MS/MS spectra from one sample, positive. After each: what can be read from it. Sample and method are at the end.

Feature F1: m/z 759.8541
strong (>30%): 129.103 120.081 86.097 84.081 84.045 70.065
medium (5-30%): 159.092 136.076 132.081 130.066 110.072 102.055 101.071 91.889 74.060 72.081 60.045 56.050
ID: Low-mass fragments fit 159.092 C10H11N2+, 136.076 C8H10NO+, 132.081 C9H10N+, 130.066 C9H8N+, 129.103 C6H13N2O+, 120.081 C8H10N+, 110.072 C5H8N3+, 102.055 C4H8NO2+, 101.071 C4H9N2O+, 86.097 C5H12N+, 84.081 C5H10N+, 84.045 C4H6NO+, 74.060 C3H8NO+, 72.081 C4H10N+, 70.065 C4H8N+, 60.045 C2H6NO+, 56.050 C3H6N+. Possible markers: 159.092 (tryptophan immonium), 136.076 (tyrosine immonium), 120.081 (phenylalanine immonium). Elutes at 260 s.

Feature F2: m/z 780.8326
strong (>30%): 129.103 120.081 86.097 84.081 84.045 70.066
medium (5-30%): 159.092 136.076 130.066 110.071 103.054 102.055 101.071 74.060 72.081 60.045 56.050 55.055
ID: Low-mass fragments fit 159.092 C10H11N2+, 136.076 C8H10NO+, 130.066 C9H8N+, 129.103 C6H13N2O+, 120.081 C8H10N+, 110.071 C5H8N3+, 103.054 C8H7+, 102.055 C4H8NO2+, 101.071 C4H9N2O+, 86.097 C5H12N+, 84.081 C5H10N+, 84.045 C4H6NO+, 74.060 C3H8NO+, 72.081 C4H10N+, 70.066 C4H8N+, 60.045 C2H6NO+, 56.050 C3H6N+, 55.055 C4H7+. Possible markers: 159.092 (tryptophan immonium), 120.081 (phenylalanine immonium), 110.071 (histidine immonium). Elutes at 276 s.

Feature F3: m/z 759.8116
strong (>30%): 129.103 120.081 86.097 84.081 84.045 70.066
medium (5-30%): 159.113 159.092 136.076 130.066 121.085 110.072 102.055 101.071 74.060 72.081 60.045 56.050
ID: Low-mass fragments fit 159.113 C7H15N2O2+, 159.092 C10H11N2+, 136.076 C8H10NO+, 130.066 C9H8N+, 129.103 C6H13N2O+, 120.081 C8H10N+, 110.072 C5H8N3+, 102.055 C4H8NO2+, 101.071 C4H9N2O+, 86.097 C5H12N+, 84.081 C5H10N+, 84.045 C4H6NO+, 74.060 C3H8NO+, 72.081 C4H10N+, 70.066 C4H8N+, 60.045 C2H6NO+, 56.050 C3H6N+. Possible markers: 159.092 (tryptophan immonium), 120.081 (phenylalanine immonium), 110.072 (histidine immonium). Elutes at 309 s.

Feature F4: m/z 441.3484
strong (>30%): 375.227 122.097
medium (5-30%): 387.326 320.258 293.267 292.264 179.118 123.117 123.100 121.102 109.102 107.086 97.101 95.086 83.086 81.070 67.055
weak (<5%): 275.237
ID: Low-mass fragments fit 123.117 C9H15+, 122.097 C8H12N+, 121.102 C9H13+, 109.102 C8H13+, 107.086 C8H11+, 97.101 C7H13+, 95.086 C7H11+, 83.086 C6H11+, 81.070 C6H9+, 67.055 C5H7+. Elutes at 396 s.

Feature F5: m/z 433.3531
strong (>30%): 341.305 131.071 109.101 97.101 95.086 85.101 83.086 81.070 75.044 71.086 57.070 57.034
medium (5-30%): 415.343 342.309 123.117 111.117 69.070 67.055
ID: [M+H]+ of C24H48O6; a weak lead is 3-(2,3-Dihydroxypropoxy)-2-hydroxypropyl stearate, CCCCCCCCCCCCCCCCCC(=O)OCC(O)COCC(O)CO or something close to it. Likely class: Glycerolipids. Elutes at 405 s.
Peak assignments: 415.343: C24H47O5+ (H2O lost); 341.305: C21H41O3+ (C3H8O3 lost); 131.071: C6H11O3+; 123.117: C9H15+; 111.117: C8H15+; 109.101: C8H13+; 97.101: C7H13+; 95.086: C7H11+; 85.101: C6H13+; 83.086: C6H11+; 81.070: C6H9+; 75.044: C3H7O2+; 71.086: C5H11+; 69.070: C5H9+; 67.055: C5H7+; 57.070: C4H9+; 57.034: C3H5O+
Possible structures for C24H48O6 [M+H]+ (probability): 3-(2,3-Dihydroxypropoxy)-2-hydroxypropyl stearate, CCCCCCCCCCCCCCCCCC(=O)OCC(O)COCC(O)CO 58%; [2-(2,3-dihydroxypropoxy)-3-hydroxypropyl] octadecanoate, CCCCCCCCCCCCCCCCCC(=O)OCC(CO)OCC(O)CO 7%; CCCCCCCCCCCCCCCCCC(=O)OC(CO)COCC(O)CO 6%; CC(C)CCCCCCCCCCCCCCC(=O)OCC(O)COCC(O)CO 3%; none of these 26%

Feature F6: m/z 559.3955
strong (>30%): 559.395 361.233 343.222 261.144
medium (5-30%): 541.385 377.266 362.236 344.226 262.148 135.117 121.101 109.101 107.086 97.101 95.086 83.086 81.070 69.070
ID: Low-mass fragments fit 135.117 C10H15+, 121.101 C9H13+, 109.101 C8H13+, 107.086 C8H11+, 97.101 C7H13+, 95.086 C7H11+, 83.086 C6H11+, 81.070 C6H9+, 69.070 C5H9+. Elutes at 442 s.

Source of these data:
Source: Homo sapiens
Mass spectrometer: Q Exactive
Study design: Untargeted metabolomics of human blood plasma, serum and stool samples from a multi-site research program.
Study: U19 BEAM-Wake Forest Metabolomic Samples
Keywords: Serum, Plasma, Fecal
